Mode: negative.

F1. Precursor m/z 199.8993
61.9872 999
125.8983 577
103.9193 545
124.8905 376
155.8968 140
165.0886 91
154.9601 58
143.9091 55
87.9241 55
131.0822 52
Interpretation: Likely inorganic or metal-containing ion. Confidence 0.80. The spectrum may be mixed. Observed at 0.7 min. CE 30.

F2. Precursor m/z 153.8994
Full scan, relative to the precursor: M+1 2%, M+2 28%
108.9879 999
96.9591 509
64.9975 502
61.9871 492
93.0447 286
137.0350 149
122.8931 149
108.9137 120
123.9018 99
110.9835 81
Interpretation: Likely inorganic or metal-containing ion. Confidence 0.80. Observed at 0.7 min. CE 30.

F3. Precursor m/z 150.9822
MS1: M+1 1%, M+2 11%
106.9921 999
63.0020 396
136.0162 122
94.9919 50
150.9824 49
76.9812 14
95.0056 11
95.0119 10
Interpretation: Tentative composition C2H3N2O4S-. Confidence 0.64. Observed at 0.7 min. CE 30.

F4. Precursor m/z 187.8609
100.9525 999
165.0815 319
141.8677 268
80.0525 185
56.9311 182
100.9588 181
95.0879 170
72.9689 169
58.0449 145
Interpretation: Likely inorganic or metal-containing ion. Confidence 0.65. The spectrum may be mixed. Observed at 0.7 min. CE 30.

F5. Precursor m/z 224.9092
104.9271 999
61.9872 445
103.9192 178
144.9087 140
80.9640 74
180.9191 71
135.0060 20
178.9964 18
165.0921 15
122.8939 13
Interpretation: Likely inorganic or metal-containing ion. Confidence 0.80. Observed at 0.7 min. CE 30.

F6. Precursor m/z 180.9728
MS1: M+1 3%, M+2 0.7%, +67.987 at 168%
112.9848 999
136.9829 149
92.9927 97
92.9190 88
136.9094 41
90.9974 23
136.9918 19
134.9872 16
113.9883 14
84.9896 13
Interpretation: Likely inorganic or metal-containing ion. Confidence 0.80. Observed at 0.7 min. CE 30.

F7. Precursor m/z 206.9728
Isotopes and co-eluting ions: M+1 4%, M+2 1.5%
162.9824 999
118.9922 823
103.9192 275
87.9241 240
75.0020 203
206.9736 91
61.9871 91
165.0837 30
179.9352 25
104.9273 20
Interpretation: Likely inorganic or metal-containing ion. Confidence 0.80. Observed at 0.7 min. CE 30.

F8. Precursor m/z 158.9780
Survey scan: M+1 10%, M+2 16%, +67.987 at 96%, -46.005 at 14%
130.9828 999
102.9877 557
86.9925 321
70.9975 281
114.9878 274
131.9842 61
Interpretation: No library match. No formula scored well. Losses from the precursor: CO to 130.9828, CO2 to 114.9878. Observed at 0.7 min. CE 30.

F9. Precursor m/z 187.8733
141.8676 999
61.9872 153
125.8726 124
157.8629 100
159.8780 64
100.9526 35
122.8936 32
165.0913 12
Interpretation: Likely inorganic or metal-containing ion. Confidence 0.80. The spectrum may be mixed. Observed at 0.7 min. CE 30.

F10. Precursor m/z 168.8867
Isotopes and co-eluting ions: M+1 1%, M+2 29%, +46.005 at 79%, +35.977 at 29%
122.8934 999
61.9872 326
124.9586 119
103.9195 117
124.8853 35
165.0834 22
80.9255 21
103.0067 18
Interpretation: Likely inorganic or metal-containing ion. Confidence 0.80. Observed at 0.7 min. CE 30.

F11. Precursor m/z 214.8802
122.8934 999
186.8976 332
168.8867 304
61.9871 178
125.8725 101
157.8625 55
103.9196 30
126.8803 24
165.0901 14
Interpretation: Likely inorganic or metal-containing ion. Confidence 0.80. Observed at 0.7 min. CE 30.

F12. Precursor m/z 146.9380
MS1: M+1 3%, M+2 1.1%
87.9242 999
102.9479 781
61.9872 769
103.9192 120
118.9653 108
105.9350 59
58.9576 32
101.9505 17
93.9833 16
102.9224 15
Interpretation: Likely inorganic or metal-containing ion. Confidence 0.80. Observed at 0.7 min. CE 30.

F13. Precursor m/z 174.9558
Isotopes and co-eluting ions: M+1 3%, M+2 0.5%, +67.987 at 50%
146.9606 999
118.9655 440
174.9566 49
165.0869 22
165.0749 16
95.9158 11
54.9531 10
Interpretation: Likely inorganic or metal-containing ion. Confidence 0.80. Observed at 0.7 min. CE 30.

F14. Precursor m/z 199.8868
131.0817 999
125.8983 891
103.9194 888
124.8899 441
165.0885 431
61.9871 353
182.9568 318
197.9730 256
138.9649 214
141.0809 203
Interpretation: Likely inorganic or metal-containing ion. Confidence 0.65. The spectrum may be mixed. Observed at 0.7 min. CE 30.

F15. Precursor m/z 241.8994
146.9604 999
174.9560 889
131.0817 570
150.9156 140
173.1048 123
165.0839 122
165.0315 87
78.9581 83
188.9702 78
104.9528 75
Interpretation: Likely inorganic or metal-containing ion. Confidence 0.80. The spectrum may be mixed. Observed at 0.7 min. CE 30.

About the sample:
Species: Homo sapiens
Acquired on: Thermo Q Exactive Orbitrap
Preparation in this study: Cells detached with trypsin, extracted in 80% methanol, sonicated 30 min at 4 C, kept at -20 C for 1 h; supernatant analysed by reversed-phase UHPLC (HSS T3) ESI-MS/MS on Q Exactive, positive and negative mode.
Material: cultured cells
Strain: 5637 bladder cancer cell line
Time: 24 h
Method: negative mode, reversed phase
Sample: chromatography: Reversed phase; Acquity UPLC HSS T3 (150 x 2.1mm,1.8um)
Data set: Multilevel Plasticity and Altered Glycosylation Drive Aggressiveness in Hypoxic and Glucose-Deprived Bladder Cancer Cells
